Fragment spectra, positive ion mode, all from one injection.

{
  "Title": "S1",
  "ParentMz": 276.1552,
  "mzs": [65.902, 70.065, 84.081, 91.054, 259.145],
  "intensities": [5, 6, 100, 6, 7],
  "label": ["", "C4H8N+", "C5H10N+", "C7H7+", ""]
}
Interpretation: C11H22N3O5+; most likely C11H21N3O5 as [M+H]+. No structure assigned. Likely class: Carboxylic acids and derivatives. A better scan would help confirm this. RT 16.3 min. CE 50.
Candidates for C11H21N3O5 [M+H]+, with the chance of each: lysylglutamic acid, NCCCCC(N)C(=O)NC(CCC(=O)O)C(=O)O 48%; gamma-Glutamyllysine, NCCCCC(NC(=O)CCC(N)C(=O)O)C(=O)O 3%; something else 49%

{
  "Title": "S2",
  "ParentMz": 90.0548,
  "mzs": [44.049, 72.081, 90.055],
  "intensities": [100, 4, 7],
  "label": ["C2H6N+ (loss of CH2O2)", "", "precursor"]
}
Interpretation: [M+H]+ of C3H7NO2; best candidate, uncertain: Alanine, CC(N)C(=O)O. Likely class: Carboxylic acids and derivatives. RT 16.3 min. CE 50.
Candidates for C3H7NO2 [M+H]+, with the chance of each: Alanine, CC(N)C(=O)O 51%; Sarcosine, CNCC(=O)O 13%; something else 36%

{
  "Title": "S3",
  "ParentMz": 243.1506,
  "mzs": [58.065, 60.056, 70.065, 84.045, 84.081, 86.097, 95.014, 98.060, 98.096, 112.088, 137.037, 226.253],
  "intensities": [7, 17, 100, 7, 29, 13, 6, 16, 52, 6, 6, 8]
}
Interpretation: Fragments with one fitting formula: 98.096 C6H12N+, 98.060 C5H8NO+, 84.081 C5H10N+, 84.045 C4H6NO+, 70.065 C4H8N+, 58.065 C3H8N+. RT 16.3 min. CE 50.

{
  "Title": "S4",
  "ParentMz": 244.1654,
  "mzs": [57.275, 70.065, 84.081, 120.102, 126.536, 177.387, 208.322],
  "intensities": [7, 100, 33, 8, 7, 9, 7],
  "label": ["", "C4H8N+", "C5H10N+", "C5H14NO2+", "", "", ""]
}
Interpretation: C11H22N3O3+; most likely C11H21N3O3 as [M+H]+. No structure assigned. Likely class: Carboxylic acids and derivatives. RT 16.3 min. CE 50.
Candidates for C11H21N3O3 [M+H]+, with the chance of each: prolyllysine, NCCCCC(NC(=O)C1CCCN1)C(=O)O 40%; something else 60%

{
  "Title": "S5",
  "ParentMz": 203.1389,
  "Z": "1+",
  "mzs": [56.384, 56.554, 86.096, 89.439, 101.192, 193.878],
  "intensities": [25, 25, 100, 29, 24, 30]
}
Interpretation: Ion formula C9H19N2O3+; adduct and structure open. A better scan would help confirm this. Much of the strong signal is not assigned to this ion. RT 16.3 min. CE 50.

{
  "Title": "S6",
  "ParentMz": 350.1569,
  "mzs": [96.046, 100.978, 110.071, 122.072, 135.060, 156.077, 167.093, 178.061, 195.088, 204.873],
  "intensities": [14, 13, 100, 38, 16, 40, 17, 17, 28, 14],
  "label": ["", "", "C5H8N3+", "C6H8N3+", "", "C6H10N3O2+", "C7H11N4O+", "C8H8N3O2+", "C8H11N4O2+", ""]
}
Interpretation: [M+H]+ of C14H19N7O4; a weak lead is NCC(=O)NC(Cc1cnc[nH]1)C(=O)NC(Cc1cnc[nH]1)C(=O)O or something close to it. Likely class: Carboxylic acids and derivatives. RT 16.3 min. CE 50.
Candidates for C14H19N7O4 [M+H]+, with the chance of each: NCC(=O)NC(Cc1cnc[nH]1)C(=O)NC(Cc1cnc[nH]1)C(=O)O 26%; NC(Cc1cnc[nH]1)C(=O)NCC(=O)NC(Cc1cnc[nH]1)C(=O)O 14%; something else 60%

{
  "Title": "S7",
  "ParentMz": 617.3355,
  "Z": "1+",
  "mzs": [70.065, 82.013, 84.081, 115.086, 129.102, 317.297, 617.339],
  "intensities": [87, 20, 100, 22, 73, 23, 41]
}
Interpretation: Fragments with one fitting formula: 129.102 C6H13N2O+, 84.081 C5H10N+, 70.065 C4H8N+. RT 16.3 min. CE 50.

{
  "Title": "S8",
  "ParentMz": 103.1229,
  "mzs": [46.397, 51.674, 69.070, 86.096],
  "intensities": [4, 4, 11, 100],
  "label": ["", "", "", "C5H12N+ (loss of NH3)"]
}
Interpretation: Cadaverine, NCCCCCN; C5H14N2, [M+H]+. No standard was run. Likely class: Organonitrogen compounds. RT 16.3 min. CE 50.
Candidates for C5H14N2 [M+H]+, with the chance of each: Cadaverine, NCCCCCN 91%; something else 9%

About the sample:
Sample origin: Escherichia coli
MS platform: Thermo Orbitrap Exploris 240
This injection: material: culture supernatant; dose: 4x MIC; time: 2 h; strain: clinical isolate
Project: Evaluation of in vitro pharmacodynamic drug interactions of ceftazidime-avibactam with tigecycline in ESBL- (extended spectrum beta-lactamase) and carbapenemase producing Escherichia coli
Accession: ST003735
